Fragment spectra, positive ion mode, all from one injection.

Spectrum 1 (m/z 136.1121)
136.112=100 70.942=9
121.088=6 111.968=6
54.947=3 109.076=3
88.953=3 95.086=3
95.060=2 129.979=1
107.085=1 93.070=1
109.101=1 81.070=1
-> The ion is C9H14N+. Elutes at 623 s.

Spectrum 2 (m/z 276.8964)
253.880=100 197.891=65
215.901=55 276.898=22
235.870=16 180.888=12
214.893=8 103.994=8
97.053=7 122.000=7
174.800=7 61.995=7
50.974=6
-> Reads as inorganic or metal-containing ion. Confidence 0.80. Elutes at 400 s.

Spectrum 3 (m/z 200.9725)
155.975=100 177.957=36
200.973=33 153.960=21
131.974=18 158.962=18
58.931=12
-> Reads as inorganic or metal-containing ion. Confidence 0.80. Elutes at 439 s.

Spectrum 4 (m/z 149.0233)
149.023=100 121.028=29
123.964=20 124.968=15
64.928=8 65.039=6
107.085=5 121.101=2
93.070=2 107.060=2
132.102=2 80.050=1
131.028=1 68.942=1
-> The ion is C8H5O3+. Elutes at 623 s.

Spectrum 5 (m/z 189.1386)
148.112=100(C10H14N+ (loss of C2H3N)) 133.065=13
105.963=11 174.128=9
168.947=7 167.952=7
58.065=6(C3H8N+) 183.895=6
74.976=6 54.934=5
72.898=5
-> Ion formula probably C12H17N2+. Confidence 0.84. Elutes at 609 s.

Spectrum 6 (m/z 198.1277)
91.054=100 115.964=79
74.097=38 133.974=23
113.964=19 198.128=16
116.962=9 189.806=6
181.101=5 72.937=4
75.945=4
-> The ion is C14H16N+. Elutes at 602 s.

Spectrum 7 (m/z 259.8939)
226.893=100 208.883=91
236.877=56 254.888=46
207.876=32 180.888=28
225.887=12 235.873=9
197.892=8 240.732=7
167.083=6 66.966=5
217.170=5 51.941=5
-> Reads as inorganic or metal-containing ion. Confidence 0.80. Elutes at 364 s.

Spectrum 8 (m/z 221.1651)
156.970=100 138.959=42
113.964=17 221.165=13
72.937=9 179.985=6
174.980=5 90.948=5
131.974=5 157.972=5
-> Reads as inorganic or metal-containing ion. Confidence 0.80. Elutes at 613 s.

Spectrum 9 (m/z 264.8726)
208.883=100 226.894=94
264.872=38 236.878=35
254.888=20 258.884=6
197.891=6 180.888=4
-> Reads as inorganic or metal-containing ion. Confidence 0.80. Elutes at 359 s.

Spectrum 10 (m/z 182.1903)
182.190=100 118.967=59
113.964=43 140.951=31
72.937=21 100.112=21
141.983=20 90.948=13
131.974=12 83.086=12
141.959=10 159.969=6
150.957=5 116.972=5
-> The ion is C12H24N+. Much of the strong signal is not assigned to this ion. Elutes at 598 s.

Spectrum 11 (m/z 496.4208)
89.060=100 133.086=33
57.070=28(C4H9+) 71.086=27(C5H11+)
85.101=12(C6H13+) 177.113=10
332.830=7 383.316=7(C23H43O4+)
284.108=7
-> Tentatively 3,6,9,12,15,18-Hexaoxadotriacontan-1-ol, CCCCCCCCCCCCCCOCCOCCOCCOCCOCCOCCO or a related isomer (C26H54O7, [M+NH4]+). Likely class: Organooxygen compounds. Confidence 0.52. Elutes at 648 s.
Ranked candidates for C26H54O7 [M+NH4]+: 3,6,9,12,15,18-Hexaoxadotriacontan-1-ol, CCCCCCCCCCCCCCOCCOCCOCCOCCOCCOCCO, p=0.35 | none of these, p=0.65

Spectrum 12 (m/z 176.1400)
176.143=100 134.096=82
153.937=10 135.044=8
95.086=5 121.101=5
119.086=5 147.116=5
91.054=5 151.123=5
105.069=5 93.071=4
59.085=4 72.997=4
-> No formula scored well. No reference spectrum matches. Elutes at 618 s.

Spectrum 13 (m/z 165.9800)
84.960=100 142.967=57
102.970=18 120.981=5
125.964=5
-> Reads as inorganic or metal-containing ion. Confidence 0.80. Elutes at 567 s.

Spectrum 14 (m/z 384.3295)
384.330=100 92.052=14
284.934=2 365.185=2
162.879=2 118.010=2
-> Tentative formulas, best first: C23H46NOS+ (score 0.10, explains 41%). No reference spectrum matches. Elutes at 664 s.

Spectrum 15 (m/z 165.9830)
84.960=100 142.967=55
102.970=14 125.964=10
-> Reads as inorganic or metal-containing ion. Confidence 0.80. Elutes at 578 s.

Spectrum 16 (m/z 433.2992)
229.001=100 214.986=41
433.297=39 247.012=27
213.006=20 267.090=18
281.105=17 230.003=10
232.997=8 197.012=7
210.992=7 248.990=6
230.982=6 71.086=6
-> No formula scored well. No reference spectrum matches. Elutes at 666 s.

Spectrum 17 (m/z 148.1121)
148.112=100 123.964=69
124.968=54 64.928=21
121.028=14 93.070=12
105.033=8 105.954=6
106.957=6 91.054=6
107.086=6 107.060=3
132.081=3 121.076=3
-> Ion formula probably C10H14N+. This spectrum alone may not be enough to confirm it. Elutes at 638 s.

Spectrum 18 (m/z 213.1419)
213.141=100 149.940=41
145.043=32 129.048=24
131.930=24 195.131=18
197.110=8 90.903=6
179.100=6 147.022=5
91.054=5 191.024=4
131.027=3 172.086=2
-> Neutral losses: H2O to 195.131. No formula scored well. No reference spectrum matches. Elutes at 353 s.

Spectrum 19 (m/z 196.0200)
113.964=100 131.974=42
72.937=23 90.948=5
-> Reads as inorganic or metal-containing ion. Confidence 0.80. Elutes at 603 s.

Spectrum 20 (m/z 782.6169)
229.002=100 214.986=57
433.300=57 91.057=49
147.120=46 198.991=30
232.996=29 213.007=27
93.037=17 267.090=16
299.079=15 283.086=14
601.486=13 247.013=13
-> No formula scored well. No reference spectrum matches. Elutes at 689 s.

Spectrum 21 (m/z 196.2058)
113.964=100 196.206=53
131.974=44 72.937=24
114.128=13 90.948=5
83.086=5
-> Reads as inorganic or metal-containing ion. Confidence 0.80. Elutes at 354 s.

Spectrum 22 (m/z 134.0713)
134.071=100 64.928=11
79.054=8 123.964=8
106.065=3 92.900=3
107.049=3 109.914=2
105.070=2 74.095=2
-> No formula scored well. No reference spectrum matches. Elutes at 605 s.

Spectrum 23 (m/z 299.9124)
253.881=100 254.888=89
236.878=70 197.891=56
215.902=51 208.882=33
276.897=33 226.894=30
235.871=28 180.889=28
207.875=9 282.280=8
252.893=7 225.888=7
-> Reads as inorganic or metal-containing ion. Confidence 0.80. Elutes at 374 s.

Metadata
Acquired on: Q Exactive
Method: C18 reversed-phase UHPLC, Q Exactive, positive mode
Run type: blank
Title: SEED - Rat Cecum
